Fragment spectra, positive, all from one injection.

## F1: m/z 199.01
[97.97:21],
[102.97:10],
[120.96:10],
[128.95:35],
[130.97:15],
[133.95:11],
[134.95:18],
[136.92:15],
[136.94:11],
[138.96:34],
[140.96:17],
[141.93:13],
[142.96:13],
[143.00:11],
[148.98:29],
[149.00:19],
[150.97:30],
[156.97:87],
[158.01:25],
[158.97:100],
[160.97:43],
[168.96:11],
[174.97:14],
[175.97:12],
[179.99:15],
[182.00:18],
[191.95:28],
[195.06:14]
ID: Likely inorganic or metal-containing ion. Confidence 0.65. RT 0.7 min.

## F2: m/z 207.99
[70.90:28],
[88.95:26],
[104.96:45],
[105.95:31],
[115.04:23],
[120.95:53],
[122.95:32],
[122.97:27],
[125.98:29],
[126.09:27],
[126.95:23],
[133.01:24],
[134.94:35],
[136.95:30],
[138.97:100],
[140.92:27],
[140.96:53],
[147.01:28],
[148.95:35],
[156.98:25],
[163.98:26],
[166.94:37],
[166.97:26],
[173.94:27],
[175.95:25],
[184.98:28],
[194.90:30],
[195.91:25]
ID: Likely inorganic or metal-containing ion. Confidence 0.65. RT 1.2 min.

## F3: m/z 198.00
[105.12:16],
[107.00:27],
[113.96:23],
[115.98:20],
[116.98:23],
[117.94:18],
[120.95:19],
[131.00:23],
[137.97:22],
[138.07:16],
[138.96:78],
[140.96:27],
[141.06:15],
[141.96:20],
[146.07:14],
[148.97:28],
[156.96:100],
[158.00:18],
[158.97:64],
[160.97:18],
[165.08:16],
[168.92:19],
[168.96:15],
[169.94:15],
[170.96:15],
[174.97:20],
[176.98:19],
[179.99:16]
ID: Likely inorganic or metal-containing ion. Confidence 0.65. RT 1.9 min.

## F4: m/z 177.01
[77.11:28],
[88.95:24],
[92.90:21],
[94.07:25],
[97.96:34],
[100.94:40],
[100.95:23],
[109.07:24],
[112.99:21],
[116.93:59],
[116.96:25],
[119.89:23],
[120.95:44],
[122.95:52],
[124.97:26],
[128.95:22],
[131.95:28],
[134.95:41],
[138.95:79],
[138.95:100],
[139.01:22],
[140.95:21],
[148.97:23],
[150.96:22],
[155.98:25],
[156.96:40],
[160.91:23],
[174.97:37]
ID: Likely inorganic or metal-containing ion. Confidence 0.65. RT 2.1 min.

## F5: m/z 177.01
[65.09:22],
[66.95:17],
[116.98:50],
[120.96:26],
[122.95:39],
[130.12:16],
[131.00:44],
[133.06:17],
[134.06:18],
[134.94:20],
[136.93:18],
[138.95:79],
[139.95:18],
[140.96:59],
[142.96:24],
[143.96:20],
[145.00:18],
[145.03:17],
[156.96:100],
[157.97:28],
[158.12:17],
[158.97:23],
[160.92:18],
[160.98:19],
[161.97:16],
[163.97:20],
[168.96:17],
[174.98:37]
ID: Likely inorganic or metal-containing ion. Confidence 0.65. RT 7.5 min.

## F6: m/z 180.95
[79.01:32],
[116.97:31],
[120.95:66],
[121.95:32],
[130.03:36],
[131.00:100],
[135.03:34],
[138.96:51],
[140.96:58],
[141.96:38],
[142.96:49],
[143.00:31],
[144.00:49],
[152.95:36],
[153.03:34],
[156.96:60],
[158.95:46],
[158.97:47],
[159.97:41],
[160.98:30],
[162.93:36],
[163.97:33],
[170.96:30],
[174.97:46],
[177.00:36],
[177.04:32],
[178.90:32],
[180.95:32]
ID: Likely inorganic or metal-containing ion. Confidence 0.65. RT 8.1 min.

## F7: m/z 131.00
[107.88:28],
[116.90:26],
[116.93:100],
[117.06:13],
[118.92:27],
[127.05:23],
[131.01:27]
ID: Likely inorganic or metal-containing ion. Confidence 0.65. RT 9.0 min.

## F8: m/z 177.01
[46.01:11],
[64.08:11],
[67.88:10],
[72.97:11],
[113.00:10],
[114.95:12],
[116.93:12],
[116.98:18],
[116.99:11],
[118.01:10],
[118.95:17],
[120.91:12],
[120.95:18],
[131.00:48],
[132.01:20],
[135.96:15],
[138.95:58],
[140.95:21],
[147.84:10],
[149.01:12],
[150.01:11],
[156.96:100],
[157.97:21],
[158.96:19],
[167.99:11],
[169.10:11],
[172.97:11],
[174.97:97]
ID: Likely inorganic or metal-containing ion. Confidence 0.65. RT 9.6 min.

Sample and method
Source: Homo sapiens
Acquired on: maXis
Preparation in this study: Sputum collected in liquid nitrogen dewar; extracted with ethyl acetate and methanol; 1 hour HPLC run on maXis QTOF.
Run details: material: sputum; clinical group: cystic fibrosis; method: maXis, HPLC 1 hour
Data set: HPLC CF Sputa Ex v St May 2014 maxis
Accession: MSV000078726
